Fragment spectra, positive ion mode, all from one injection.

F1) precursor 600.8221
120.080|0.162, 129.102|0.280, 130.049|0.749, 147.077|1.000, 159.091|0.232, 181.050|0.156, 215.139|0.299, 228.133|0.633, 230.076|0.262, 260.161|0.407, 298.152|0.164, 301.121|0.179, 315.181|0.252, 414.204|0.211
By mass alone: 159.091 C10H11N2+, 130.049 C5H8NO3+, 120.080 C8H10N+. Possible markers: 159.091 (tryptophan immonium), 120.080 (phenylalanine immonium). No formula scored well. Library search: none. Retention time: 239 s.

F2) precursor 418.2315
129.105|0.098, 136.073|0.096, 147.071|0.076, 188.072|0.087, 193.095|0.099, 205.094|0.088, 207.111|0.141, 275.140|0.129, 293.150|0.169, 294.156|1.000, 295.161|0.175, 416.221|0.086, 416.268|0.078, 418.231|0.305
No formula scored well. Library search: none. Retention time: 251 s.

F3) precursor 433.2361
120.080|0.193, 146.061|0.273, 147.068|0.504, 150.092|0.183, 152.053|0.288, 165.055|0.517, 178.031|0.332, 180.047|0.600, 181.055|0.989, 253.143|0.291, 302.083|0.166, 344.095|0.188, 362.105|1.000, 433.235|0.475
Tentative composition C20H37N2O6S+. This scan alone may not settle the call. (p = 0.72). Retention time: 243 s.
Assigned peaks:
  433.235 = C20H37N2O6S+ precursor
  253.143 = C14H21O4+
  181.055 = C9H11NOS+•
  180.047 = C9H10NOS+
  178.031 = C9H8NOS+
  165.055 = C9H9O3+
  150.092 = C9H12NO+
  147.068 = C9H9NO+•
  120.080 = C8H10N+

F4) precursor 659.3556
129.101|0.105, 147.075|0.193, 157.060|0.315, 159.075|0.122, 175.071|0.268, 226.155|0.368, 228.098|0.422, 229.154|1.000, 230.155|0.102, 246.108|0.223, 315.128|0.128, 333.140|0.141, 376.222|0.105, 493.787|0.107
By mass alone: 159.075 C6H11N2O3+, 157.060 C6H9N2O3+, 147.075 C5H11N2O3+. No formula scored well. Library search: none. Retention time: 265 s.

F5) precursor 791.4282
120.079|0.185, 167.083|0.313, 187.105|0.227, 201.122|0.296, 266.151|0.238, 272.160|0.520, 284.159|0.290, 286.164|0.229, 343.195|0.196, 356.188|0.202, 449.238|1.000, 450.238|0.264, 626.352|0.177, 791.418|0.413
Tentative composition C37H59N8O11+. (p = 0.56). Retention time: 257 s.
Candidates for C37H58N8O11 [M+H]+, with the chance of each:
  CC(NC(=O)C(NC(=O)C(N)C(C)O)C(C)C)C(=O)NC(C)C(=O)N1CCCC1C(=O)NC(CO)C(=O)NC(C(=O)NC(Cc1ccccc1)C(=O)O)C(C)C (0.20)
  something else (0.80)
Assigned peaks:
  791.418 = C37H59N8O11+ precursor
  201.122 = C9H17N2O3+

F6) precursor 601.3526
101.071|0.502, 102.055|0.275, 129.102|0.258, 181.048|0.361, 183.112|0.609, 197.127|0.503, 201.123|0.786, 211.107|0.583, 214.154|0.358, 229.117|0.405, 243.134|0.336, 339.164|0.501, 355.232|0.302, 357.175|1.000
Ion C27H49N6O9+, likely [M+H]+ of C27H48N6O9; structure open. (p = 0.88). Retention time: 257 s.
Assigned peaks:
  357.175 = C15H25N4O6+
  229.117 = C10H17N2O4+
  214.154 = C10H20N3O2+
  211.107 = C10H15N2O3+
  201.123 = C9H17N2O3+
  197.127 = C10H17N2O2+
  183.112 = C9H15N2O2+
  181.048 = C7H7N3O3+•
  129.102 = C6H13N2O+
  102.055 = C4H8NO2+
  101.071 = C4H9N2O+

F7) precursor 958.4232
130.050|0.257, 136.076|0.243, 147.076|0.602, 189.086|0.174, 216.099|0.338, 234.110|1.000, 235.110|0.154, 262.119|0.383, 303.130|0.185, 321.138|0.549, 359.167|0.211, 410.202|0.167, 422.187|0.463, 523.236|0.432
By mass alone: 147.076 C5H11N2O3+, 136.076 C8H10NO+, 130.050 C5H8NO3+. Possible markers: 136.076 (tyrosine immonium). No formula scored well. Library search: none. Retention time: 252 s.

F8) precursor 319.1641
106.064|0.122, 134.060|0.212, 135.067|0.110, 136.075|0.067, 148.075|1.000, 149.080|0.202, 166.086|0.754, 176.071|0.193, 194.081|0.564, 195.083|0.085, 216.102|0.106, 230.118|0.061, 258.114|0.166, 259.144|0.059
Ion C17H23N2O4+, likely [M+H]+ of C17H22N2O4; structure open. (p = 0.85). Retention time: 287 s.
Assigned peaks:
  259.144 = C15H19N2O2+ (loss of C2H4O2)
  230.118 = C14H16NO2+ (loss of C3H7NO2)
  216.102 = C13H14NO2+
  194.081 = C10H12NO3+
  176.071 = C10H10NO2+
  166.086 = C9H12NO2+
  148.075 = C9H10NO+
  136.075 = C8H10NO+
  135.067 = C8H9NO+•
  134.060 = C8H8NO+
  106.064 = C7H8N+

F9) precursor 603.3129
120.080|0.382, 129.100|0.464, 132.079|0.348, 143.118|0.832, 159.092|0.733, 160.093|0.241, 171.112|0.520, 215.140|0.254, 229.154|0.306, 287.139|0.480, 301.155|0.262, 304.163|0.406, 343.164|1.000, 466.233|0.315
Ion C29H43N6O8+, likely [M+H]+ of C29H42N6O8; structure open. Likely class: Polypeptides. This scan alone may not settle the call. (p = 0.92). Retention time: 283 s.
Assigned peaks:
  466.233 = C26H32N3O5+
  343.164 = C19H23N2O4+
  301.155 = C17H21N2O3+
  287.139 = C16H19N2O3+
  229.154 = C11H21N2O3+
  215.140 = C13H17N3+•
  171.112 = C8H15N2O2+
  159.092 = C10H11N2+
  143.118 = C7H15N2O+
  120.080 = C8H10N+

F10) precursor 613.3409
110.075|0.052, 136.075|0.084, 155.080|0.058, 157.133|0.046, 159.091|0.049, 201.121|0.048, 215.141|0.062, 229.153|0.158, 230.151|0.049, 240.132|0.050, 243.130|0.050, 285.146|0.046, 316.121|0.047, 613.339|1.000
Tentative composition C26H54NaO14+. Another ion of the same compound would help confirm this. Retention time: 244 s.

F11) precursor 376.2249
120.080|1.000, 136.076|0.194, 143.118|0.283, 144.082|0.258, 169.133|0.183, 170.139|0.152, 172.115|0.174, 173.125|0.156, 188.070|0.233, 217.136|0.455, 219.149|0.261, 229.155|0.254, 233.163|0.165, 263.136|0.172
Tentative composition C20H30N3O4+. This scan alone may not settle the call. (p = 0.73). Retention time: 249 s.
Candidates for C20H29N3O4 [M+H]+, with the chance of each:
  Phe-Pro-Ile, CCC(C)C(NC(=O)C1CCCN1C(=O)C(N)Cc1ccccc1)C(=O)O (0.13)
  CC(C)C(NC(=O)C1CCN(C(=O)C(N)Cc2ccccc2)CC1)C(=O)O (0.11)
  Leu-Phe-Pro, CC(C)CC(N)C(=O)NC(Cc1ccccc1)C(=O)N1CCCC1C(=O)O (0.03)
  something else (0.73)
Assigned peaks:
  233.163 = C14H21N2O+
  229.155 = C11H21N2O3+
  219.149 = C13H19N2O+
  188.070 = C11H10NO2+
  169.133 = C9H17N2O+
  143.118 = C7H15N2O+
  136.076 = C8H10NO+
  120.080 = C8H10N+

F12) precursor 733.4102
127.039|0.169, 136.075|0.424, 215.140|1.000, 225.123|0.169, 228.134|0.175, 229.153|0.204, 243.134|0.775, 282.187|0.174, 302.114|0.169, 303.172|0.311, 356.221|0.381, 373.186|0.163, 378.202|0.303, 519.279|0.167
Ion C36H57N6O10+, likely [M+H]+ of C36H56N6O10; structure open. This scan alone may not settle the call. (p = 0.81). Retention time: 276 s.
Assigned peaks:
  519.279 = C26H39N4O7+
  378.202 = C19H28N3O5+
  356.221 = C22H30NO3+
  228.134 = C10H18N3O3+
  225.123 = C11H17N2O3+
  215.140 = C13H17N3+•
  136.075 = C8H10NO+
  127.039 = C6H7O3+

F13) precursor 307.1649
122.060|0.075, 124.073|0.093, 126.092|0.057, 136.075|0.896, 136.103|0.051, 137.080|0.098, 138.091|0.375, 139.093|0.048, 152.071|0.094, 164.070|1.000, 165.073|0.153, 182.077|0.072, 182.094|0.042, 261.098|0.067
The ion is C16H23N2O4+. This scan alone may not settle the call. (p = 0.96). Retention time: 249 s.
Assigned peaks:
  164.070 = C9H10NO2+
  152.071 = C8H10NO2+
  138.091 = C8H12NO+
  136.075 = C8H10NO+
  122.060 = C7H8NO+

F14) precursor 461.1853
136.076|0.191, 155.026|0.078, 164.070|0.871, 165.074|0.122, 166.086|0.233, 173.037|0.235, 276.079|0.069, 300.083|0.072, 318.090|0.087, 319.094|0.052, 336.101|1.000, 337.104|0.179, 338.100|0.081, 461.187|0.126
By mass alone: 136.076 C8H10NO+. Possible markers: 136.076 (tyrosine immonium). Tentative formulas, best first: C22H29N4O5S+ (94% of fragment height). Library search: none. Retention time: 271 s.

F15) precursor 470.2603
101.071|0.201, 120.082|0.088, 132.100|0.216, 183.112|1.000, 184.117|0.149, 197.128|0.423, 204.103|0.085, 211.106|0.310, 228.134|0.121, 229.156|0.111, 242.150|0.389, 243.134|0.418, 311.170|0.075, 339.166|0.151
Ion C21H36N5O7+, likely [M+H]+ of C21H35N5O7; structure open. Likely class: Polypeptides. (p = 0.85). Retention time: 240 s.
Candidates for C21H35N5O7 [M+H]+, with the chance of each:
  CC(C)CC(NC(=O)C(CCC(N)=O)NC(=O)C(NC(=O)C1CCC(=O)N1)C(C)C)C(=O)O (in silico) (0.08)
  CCC(C)C(NC(=O)C(CCC(N)=O)NC(=O)C(NC(=O)C1CCC(=O)N1)C(C)C)C(=O)O (in silico) (0.07)
  something else (0.85)
Assigned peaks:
  339.166 = C15H23N4O5+
  311.170 = C14H23N4O4+
  243.134 = C11H19N2O4+
  242.150 = C11H20N3O3+
  229.156 = C14H19N3+•
  228.134 = C10H18N3O3+
  211.106 = C10H15N2O3+
  197.128 = C10H17N2O2+
  183.112 = C9H15N2O2+
  101.071 = C4H9N2O+

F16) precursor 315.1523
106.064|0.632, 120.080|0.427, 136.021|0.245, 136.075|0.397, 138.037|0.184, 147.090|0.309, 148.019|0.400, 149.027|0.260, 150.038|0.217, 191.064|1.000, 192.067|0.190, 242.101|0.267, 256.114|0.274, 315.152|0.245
Tentative composition C18H23N2OS+. (p = 0.59). Retention time: 255 s.
Candidates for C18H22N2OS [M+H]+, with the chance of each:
  1-[2-(2,4-dimethylphenyl)sulfinylphenyl]piperazine, Cc1ccc(S(=O)c2ccccc2N2CCNCC2)c(C)c1 (0.40)
  something else (0.60)
Assigned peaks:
  315.152 = C18H23N2OS+ precursor
  256.114 = C16H18NS+ (loss of C2H5NO)
  191.064 = C10H11N2S+
  138.037 = C7H8NS+
  136.075 = C8H10NO+
  136.021 = C7H6NS+
  120.080 = C8H10N+
  106.064 = C7H8N+

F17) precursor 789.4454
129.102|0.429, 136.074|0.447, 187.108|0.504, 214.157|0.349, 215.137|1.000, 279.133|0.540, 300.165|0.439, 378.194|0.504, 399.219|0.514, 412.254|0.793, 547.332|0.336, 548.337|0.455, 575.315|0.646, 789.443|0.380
Ion C38H61N8O10+, likely [M+H]+ of C38H60N8O10; structure open. This scan alone may not settle the call. (p = 0.74). Retention time: 281 s.
Assigned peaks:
  789.443 = C38H61N8O10+ precursor
  187.108 = C8H15N2O3+
  129.102 = C6H13N2O+

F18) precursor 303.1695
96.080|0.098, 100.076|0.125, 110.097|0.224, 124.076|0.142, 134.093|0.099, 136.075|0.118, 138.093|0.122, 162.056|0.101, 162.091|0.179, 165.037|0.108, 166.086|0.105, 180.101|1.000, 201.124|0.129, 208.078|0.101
Tentative composition C17H23N2O3+. (p = 0.54). Retention time: 259 s.
Assigned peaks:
  201.124 = C9H17N2O3+
  180.101 = C10H14NO2+
  166.086 = C9H12NO2+
  162.091 = C10H12NO+
  136.075 = C8H10NO+
  124.076 = C7H10NO+
  100.076 = C5H10NO+
  96.080 = C6H10N+

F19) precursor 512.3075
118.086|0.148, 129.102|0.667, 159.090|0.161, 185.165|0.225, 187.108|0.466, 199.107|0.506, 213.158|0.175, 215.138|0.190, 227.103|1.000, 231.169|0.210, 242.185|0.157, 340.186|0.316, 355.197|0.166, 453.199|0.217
By mass alone: 129.102 C6H13N2O+, 118.086 C5H12NO2+. No formula scored well. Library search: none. Retention time: 237 s.

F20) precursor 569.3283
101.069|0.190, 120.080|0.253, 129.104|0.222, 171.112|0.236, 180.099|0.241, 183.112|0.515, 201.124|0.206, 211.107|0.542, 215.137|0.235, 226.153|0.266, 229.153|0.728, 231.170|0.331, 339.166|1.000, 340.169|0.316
Ion C26H45N6O8+, likely [M+H]+ of C26H44N6O8; structure open. This scan alone may not settle the call. (p = 0.91). Retention time: 267 s.
Candidates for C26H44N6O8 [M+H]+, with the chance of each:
  CCC(C)C(NC(=O)C(CCC(N)=O)NC(=O)C(NC(=O)C1CCC(=O)N1)C(C)C)C(=O)NC(C(=O)O)C(C)C (in silico) (0.07)
  CC(C)CC(NC(=O)C(CCC(N)=O)NC(=O)C(NC(=O)C1CCC(=O)N1)C(C)C)C(=O)NC(C(=O)O)C(C)C (in silico) (0.03)
  something else (0.90)
Assigned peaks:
  339.166 = C15H23N4O5+
  231.170 = C11H23N2O3+
  229.153 = C11H21N2O3+
  211.107 = C10H15N2O3+
  201.124 = C9H17N2O3+
  183.112 = C9H15N2O2+
  171.112 = C8H15N2O2+
  120.080 = C8H10N+

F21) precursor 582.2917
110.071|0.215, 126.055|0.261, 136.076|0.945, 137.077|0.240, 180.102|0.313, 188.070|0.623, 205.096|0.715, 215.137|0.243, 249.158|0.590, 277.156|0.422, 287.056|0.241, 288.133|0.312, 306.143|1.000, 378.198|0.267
Tentative composition C30H40N5O7+. (p = 0.64). Retention time: 276 s.
Assigned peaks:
  378.198 = C14H28N5O7+
  306.143 = C15H20N3O4+
  288.133 = C15H18N3O3+
  249.158 = C14H21N2O2+
  205.096 = C11H13N2O2+
  188.070 = C11H10NO2+
  180.102 = C10H14NO2+
  136.076 = C8H10NO+
  126.055 = C6H8NO2+
  110.071 = C5H8N3+

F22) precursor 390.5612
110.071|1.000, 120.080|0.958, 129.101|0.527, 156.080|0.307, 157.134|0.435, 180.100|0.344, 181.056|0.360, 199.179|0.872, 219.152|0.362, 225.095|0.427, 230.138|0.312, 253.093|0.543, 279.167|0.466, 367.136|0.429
By mass alone: 157.134 C8H17N2O+, 156.080 C11H10N+, 120.080 C8H10N+. Possible markers: 120.080 (phenylalanine immonium). No formula scored well. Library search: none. Retention time: 270 s.

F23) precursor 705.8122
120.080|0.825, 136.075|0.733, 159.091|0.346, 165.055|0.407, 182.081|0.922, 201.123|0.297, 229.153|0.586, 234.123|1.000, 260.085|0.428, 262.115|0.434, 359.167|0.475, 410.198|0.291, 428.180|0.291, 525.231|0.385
By mass alone: 120.080 C8H10N+. Possible markers: 120.080 (phenylalanine immonium). No formula scored well. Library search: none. Retention time: 271 s.

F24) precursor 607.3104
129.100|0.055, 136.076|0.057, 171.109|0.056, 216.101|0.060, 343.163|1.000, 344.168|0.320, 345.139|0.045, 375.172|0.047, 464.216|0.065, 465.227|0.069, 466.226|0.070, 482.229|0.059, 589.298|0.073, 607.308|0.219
Tentative composition C33H43N4O7+. Likely class: Tetrapyrroles and derivatives. (p = 0.55). Retention time: 284 s.
Assigned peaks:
  607.308 = C33H43N4O7+ precursor
  589.298 = C33H41N4O6+ (loss of H2O)
  465.227 = C28H33O6+
  464.216 = C26H30N3O5+
  345.139 = C13H21N4O7+
  343.163 = C19H23N2O4+
  216.101 = C13H14NO2+
  136.076 = C8H10NO+

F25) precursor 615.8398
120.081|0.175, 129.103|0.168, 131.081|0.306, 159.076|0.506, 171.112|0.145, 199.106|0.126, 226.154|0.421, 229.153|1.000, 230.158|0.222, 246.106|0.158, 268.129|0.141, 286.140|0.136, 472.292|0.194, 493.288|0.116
By mass alone: 131.081 C5H11N2O2+, 120.081 C8H10N+. Possible markers: 120.081 (phenylalanine immonium). No formula scored well. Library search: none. Retention time: 267 s.

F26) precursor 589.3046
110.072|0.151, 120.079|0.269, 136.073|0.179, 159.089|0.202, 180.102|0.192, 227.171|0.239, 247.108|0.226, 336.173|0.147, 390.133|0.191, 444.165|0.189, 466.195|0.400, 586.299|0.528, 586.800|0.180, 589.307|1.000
No formula scored well. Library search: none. Retention time: 282 s.

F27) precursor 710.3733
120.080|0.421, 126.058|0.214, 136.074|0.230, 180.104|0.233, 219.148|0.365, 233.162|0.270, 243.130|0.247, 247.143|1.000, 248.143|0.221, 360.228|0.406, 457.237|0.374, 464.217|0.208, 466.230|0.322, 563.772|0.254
By mass alone: 120.080 C8H10N+. Possible markers: 120.080 (phenylalanine immonium). No formula scored well. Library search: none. Retention time: 282 s.

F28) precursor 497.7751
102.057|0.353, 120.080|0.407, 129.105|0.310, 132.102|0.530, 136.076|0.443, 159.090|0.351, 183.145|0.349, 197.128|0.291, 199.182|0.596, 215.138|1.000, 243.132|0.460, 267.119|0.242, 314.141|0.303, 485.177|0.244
By mass alone: 159.090 C10H11N2+, 136.076 C8H10NO+, 132.102 C6H14NO2+, 120.080 C8H10N+. Possible markers: 159.090 (tryptophan immonium), 136.076 (tyrosine immonium), 120.080 (phenylalanine immonium). No formula scored well. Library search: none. Retention time: 263 s.

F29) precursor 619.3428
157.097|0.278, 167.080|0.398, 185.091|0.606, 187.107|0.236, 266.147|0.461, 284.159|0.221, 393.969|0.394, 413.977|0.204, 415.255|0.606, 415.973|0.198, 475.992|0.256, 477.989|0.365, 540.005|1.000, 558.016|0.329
Ion C30H47N6O8+, likely [M+H]+ of C30H46N6O8; structure open. Retention time: 284 s.

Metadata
Listed for the study as a whole: Homo sapiens, Rattus norvegicus
MS platform: maXis
Preparation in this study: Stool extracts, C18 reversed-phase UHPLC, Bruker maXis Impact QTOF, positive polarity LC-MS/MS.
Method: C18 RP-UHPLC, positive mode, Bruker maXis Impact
Material: stool
Dataset: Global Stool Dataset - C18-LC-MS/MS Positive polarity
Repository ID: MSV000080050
